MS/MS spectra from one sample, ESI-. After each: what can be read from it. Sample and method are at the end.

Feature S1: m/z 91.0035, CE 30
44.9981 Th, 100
Ion formula C2H3O4-; adduct and structure open. This scan alone may not settle the call. Estimated probability 0.91. The spectrum may be mixed. tR 4.7 min.
Assigned peaks: 44.9981 CHO2- (loss of CH2O2)

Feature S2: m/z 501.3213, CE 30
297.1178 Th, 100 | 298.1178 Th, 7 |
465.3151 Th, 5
Ion formula probably C30H45O6-. This scan alone may not settle the call. The spectrum may be mixed. tR 4.6 min.

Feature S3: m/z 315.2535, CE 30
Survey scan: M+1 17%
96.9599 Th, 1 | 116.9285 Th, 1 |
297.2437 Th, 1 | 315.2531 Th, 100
Ion C18H35O4-, likely [M-H]- of C18H36O4; structure open. tR 5.0 min.

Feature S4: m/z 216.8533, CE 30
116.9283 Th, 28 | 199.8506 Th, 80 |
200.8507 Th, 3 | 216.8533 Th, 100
Likely inorganic or metal-containing ion. Estimated probability 0.80. tR 4.8 min.

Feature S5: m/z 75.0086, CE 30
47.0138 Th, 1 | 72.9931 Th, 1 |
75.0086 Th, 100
Ion formula C2H3O3-; adduct and structure open. This scan alone may not settle the call. tR 4.8 min.

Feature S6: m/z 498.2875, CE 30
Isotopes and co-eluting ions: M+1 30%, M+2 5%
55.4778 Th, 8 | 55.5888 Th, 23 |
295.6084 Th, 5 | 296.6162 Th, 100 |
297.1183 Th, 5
Ion formula probably C26H44NO6S-. This scan alone may not settle the call. Much of the strong signal is not assigned to this ion. tR 4.6 min.

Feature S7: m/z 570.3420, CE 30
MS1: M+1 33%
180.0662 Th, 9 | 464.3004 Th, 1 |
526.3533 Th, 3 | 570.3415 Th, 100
Likely Tyr-CA, CC(CCC(=O)NC(Cc1ccc(O)cc1)C(=O)O)C1CCC2C3C(O)CC4CC(O)CCC4(C)C3CC(O)C12C or a close isomer (C33H49NO7, [M-H]-). Likely class: Steroids and steroid derivatives. Estimated probability 0.88. tR 4.6 min.
Chance of each structure for C33H49NO7 [M-H]-: Tyr-CA, CC(CCC(=O)NC(Cc1ccc(O)cc1)C(=O)O)C1CCC2C3C(O)CC4CC(O)CCC4(C)C3CC(O)C12C (0.10) | Tyr-aMCA, CC(CCC(=O)NC(Cc1ccc(O)cc1)C(=O)O)C1CCC2C3C(O)C(O)C4CC(O)CCC4(C)C3CCC12C (in silico) (0.05) | CC(CCC(=O)NC(Cc1ccc(O)cc1)C(=O)O)C1C(O)CC2C3C(O)CC4CC(O)CCC4(C)C3CCC21C (in silico) (0.03) | something else (0.82)
Assigned peaks: 180.0662 C9H10NO3- | 464.3004 C26H42NO6- (loss of C7H6O) | 526.3533 C32H48NO5- (loss of CO2) | 570.3415 C33H48NO7- precursor

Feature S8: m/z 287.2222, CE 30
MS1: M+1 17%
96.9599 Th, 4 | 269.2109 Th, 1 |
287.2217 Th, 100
Ion formula probably C16H31O4-. tR 4.6 min.

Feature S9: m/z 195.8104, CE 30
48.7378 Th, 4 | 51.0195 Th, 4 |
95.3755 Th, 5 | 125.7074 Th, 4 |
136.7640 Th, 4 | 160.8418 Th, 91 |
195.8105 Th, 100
Likely inorganic or metal-containing ion. This scan alone may not settle the call. Estimated probability 0.78. tR 4.9 min.

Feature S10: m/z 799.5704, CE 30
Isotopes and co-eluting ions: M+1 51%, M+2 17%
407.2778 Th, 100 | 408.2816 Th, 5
Ion formula probably C48H79O9-. tR 4.9 min.

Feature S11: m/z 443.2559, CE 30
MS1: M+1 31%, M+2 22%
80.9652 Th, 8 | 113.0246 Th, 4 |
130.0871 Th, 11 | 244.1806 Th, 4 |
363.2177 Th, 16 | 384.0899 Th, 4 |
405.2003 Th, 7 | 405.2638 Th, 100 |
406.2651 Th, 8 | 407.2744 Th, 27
Ion formula C24H40ClO5-; adduct and structure open. This scan alone may not settle the call. Much of the strong signal is not assigned to this ion. tR 4.7 min.

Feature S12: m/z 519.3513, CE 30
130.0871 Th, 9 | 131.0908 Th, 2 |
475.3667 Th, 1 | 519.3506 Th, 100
Ion C30H48NO6-, likely [M-H]- of C30H49NO6; structure open. Likely class: Steroids and steroid derivatives. What was isolated is the M+1 isotope of that ion. Estimated probability 0.78. tR 4.8 min.

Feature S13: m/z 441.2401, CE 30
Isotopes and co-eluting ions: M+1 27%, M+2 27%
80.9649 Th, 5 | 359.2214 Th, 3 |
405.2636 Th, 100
Ion C24H38ClO5-, likely [M+Cl]- of C24H38O5; structure open. Estimated probability 0.84. tR 4.7 min.
Chance of each structure for C24H38O5 [M+Cl]-: 3-Dehydrocholic acid, CC(CCC(=O)O)C1CCC2C3C(O)CC4CC(=O)CCC4(C)C3CC(O)C12C (0.20) | something else (0.80)
Assigned peaks: 405.2636 C24H37O5- (loss of HCl)

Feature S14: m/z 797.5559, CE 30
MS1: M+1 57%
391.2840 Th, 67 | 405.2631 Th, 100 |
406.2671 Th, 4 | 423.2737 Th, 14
Ion formula probably C48H77O9-. Estimated probability 0.54. tR 4.9 min.
Assigned peaks: 391.2840 C24H39O4- | 405.2631 C24H37O5- | 423.2737 C24H39O6-

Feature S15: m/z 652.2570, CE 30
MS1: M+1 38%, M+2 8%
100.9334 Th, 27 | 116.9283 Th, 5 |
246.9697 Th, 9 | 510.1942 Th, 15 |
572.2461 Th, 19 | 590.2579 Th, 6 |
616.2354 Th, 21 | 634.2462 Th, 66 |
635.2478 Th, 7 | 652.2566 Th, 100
Neutral losses: H2O to 634.2462, 2 H2O to 616.2354. tR 4.9 min.

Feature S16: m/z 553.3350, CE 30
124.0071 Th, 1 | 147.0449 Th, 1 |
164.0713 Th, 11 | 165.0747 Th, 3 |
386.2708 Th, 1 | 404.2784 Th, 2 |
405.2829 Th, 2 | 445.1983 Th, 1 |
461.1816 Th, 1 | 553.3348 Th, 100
Ion C33H46NO6-, likely [M-H]- of C33H47NO6; structure open. Likely class: Steroids and steroid derivatives. What was isolated is the M+1 isotope of that ion. Estimated probability 0.92. tR 4.8 min.

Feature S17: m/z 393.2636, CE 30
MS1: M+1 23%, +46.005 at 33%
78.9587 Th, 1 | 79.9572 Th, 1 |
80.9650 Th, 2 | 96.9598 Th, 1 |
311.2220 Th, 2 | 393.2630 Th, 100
Ion formula probably C23H37O5-. tR 4.6 min.

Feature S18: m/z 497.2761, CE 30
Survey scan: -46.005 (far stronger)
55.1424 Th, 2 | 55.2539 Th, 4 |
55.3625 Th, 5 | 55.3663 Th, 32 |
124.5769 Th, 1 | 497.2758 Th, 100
Ion formula probably C26H41O9-. This ion alone may not settle the call. tR 4.7 min.

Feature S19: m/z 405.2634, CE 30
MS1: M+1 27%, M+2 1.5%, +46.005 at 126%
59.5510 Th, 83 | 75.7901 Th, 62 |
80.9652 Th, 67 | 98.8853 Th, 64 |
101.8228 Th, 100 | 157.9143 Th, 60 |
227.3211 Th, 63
Ion formula probably C24H37O5-. Much of the strong signal is not assigned to this ion. tR 4.7 min.

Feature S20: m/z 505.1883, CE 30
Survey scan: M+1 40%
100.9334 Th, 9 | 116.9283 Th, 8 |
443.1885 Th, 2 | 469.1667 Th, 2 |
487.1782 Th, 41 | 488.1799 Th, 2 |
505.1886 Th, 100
Neutral losses: H2O to 487.1782. Formula candidates: C29H30ClN2O4- (score 0.20, explains 58%). tR 4.7 min.

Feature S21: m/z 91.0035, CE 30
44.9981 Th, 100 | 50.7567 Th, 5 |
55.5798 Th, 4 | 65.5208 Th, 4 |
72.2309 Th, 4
Ion formula C2H3O4-; adduct and structure open. This scan alone may not settle the call. Estimated probability 0.92. The spectrum may be mixed. tR 4.9 min.
Assigned peaks: 44.9981 CHO2- (loss of CH2O2)

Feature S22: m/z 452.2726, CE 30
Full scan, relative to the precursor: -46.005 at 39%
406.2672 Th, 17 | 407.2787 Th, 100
Ion formula C25H39O7-; adduct and structure open. Likely class: Steroids and steroid derivatives. What was isolated is the M+1 isotope of that ion. Estimated probability 0.98. tR 4.7 min.

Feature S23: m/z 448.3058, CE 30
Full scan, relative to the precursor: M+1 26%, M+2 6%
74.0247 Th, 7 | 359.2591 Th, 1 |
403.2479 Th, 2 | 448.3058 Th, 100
Tentatively glycodeoxycholic acid, CC(CCC(=O)NCC(=O)O)C1CCC2C3CCC4CC(O)CCC4(C)C3CC(O)C12C or a related isomer (C26H43NO5, [M-H]-). Estimated probability 0.52. tR 4.5 min.
Chance of each structure for C26H43NO5 [M-H]-: glycodeoxycholic acid, CC(CCC(=O)NCC(=O)O)C1CCC2C3CCC4CC(O)CCC4(C)C3CC(O)C12C (0.41) | Glycohyodeoxycholic acid, CC(CCC(=O)NCC(=O)O)C1CCC2C3CC(O)C4CC(O)CCC4(C)C3CCC12C (0.08) | something else (0.51)
Assigned peaks: 74.0247 C2H4NO2- | 359.2591 C23H35O3- (loss of C3H7NO2) | 403.2479 C24H35O5- (loss of C2H7N) | 448.3058 C26H42NO5- precursor

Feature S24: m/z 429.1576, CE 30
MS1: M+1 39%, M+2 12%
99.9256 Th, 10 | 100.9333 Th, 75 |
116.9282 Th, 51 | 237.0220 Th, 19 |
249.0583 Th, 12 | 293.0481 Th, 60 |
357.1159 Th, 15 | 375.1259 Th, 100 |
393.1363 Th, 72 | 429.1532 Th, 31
Neutral losses: 2 H2O to 393.1363, 3 H2O to 375.1259. tR 4.5 min.

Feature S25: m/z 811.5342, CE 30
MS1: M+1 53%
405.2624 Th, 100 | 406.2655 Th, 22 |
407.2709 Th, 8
Ion formula probably C48H75O10-. tR 4.7 min.

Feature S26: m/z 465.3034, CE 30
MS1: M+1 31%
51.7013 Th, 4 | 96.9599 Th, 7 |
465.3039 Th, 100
Likely cholesterol sulfate, CC(C)CCCC(C)C1CCC2C3CC=C4CC(OS(=O)(=O)O)CCC4(C)C3CCC12C or a close isomer (C27H46O4S, [M-H]-). Likely class: Steroids and steroid derivatives. This scan alone may not settle the call. Estimated probability 0.75. tR 4.7 min.
Chance of each structure for C27H46O4S [M-H]-: cholesterol sulfate, CC(C)CCCC(C)C1CCC2C3CC=C4CC(OS(=O)(=O)O)CCC4(C)C3CCC12C (0.45) | CC(CCC(C)(C)C)C1CCC2C3CC=C4CC(OS(=O)(=O)O)CCC4(C)C3CCC12C (0.10) | CC(C)CCCC(C)C1CC2C3CC=C4CC(OS(=O)(=O)O)CCC4(C)C3CCC2(C)C1 (0.03) | something else (0.42)
Assigned peaks: 96.9599 HO4S- | 465.3039 C27H45O4S- precursor

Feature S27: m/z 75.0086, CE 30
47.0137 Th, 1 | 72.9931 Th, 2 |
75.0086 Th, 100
Ion formula C2H3O3-; adduct and structure open. This scan alone may not settle the call. tR 5.0 min.

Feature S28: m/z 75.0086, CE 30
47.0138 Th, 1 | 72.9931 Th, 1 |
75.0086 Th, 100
Ion formula C2H3O3-; adduct and structure open. This scan alone may not settle the call. tR 4.6 min.

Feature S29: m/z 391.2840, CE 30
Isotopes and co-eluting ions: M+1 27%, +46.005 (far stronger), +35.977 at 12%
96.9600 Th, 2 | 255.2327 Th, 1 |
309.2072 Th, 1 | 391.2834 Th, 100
Ion formula C24H39O4-; adduct and structure open. Likely class: Steroids and steroid derivatives. This ion alone may not settle the call. Estimated probability 0.98. tR 5.0 min.
Assigned peaks: 255.2327 C16H31O2- (loss of C8H8O2) | 309.2072 C18H29O4- (loss of C6H10) | 391.2834 C24H39O4- precursor

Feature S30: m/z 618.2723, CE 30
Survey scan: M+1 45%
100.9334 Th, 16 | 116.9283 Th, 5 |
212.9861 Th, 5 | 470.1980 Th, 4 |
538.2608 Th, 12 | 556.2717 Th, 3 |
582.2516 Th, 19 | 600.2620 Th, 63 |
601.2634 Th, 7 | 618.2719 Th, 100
Neutral losses: H2O to 600.2620, 2 H2O to 582.2516. Formula candidates: C32H44NO9S- (score 0.72, explains 71%); C35H41ClN3O5- (score 0.19, explains 68%). Top candidate: [M-H]- of C32H45NO9S. Under C32H44NO9S-: peaks explained: 600.2620 C32H42NO8S-, 582.2516 C32H40NO7S-, 556.2717 C31H42NO6S-, 538.2608 C31H40NO5S-, 212.9861 C8H5O5S-. tR 4.8 min.

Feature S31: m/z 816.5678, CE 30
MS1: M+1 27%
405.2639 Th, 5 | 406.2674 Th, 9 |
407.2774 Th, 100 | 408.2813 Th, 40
Ion formula C48H79O10-; adduct and structure open. What was isolated is the M+1 isotope of that ion. tR 4.7 min.

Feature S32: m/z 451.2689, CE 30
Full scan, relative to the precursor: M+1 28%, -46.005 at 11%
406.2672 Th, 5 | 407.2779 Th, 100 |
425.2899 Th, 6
Ion formula probably C25H39O7-. tR 4.8 min.

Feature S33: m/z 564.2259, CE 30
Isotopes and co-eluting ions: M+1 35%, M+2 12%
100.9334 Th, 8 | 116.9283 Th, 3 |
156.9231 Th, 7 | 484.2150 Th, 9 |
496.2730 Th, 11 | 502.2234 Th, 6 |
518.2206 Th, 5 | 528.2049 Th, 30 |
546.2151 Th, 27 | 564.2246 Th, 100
Neutral losses: H2O to 546.2151, 2 H2O to 528.2049, CH2O2 to 518.2206. tR 4.5 min.

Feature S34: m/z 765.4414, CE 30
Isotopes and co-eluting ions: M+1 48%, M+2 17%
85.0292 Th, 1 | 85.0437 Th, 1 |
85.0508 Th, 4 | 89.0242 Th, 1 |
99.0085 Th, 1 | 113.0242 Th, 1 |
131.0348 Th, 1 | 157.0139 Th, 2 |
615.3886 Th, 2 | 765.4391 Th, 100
Ion formula C41H65O13-; adduct and structure open. Estimated probability 0.98. tR 4.8 min.
Assigned peaks: 85.0292 C4H5O2- | 89.0242 C3H5O3- | 99.0085 C4H3O3- | 113.0242 C5H5O3- | 131.0348 C5H7O4- | 157.0139 C6H5O5- | 615.3886 C36H55O8- (loss of C5H10O5) | 765.4391 C41H65O13- precursor

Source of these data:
Organism or sample type: Mus musculus
MS platform: Thermo Orbitrap Exploris 120
Strain: C57BL/6J
Material: ileal contents
Extract: 80% methanol-water
Treatment: sodium fluoride (gavage)
Time: 8 weeks
Dose: 24 mg/kg
Dataset: High fluoride exposure disrupts the intestinal microbiota and induces intestinal barrier damage
Accession: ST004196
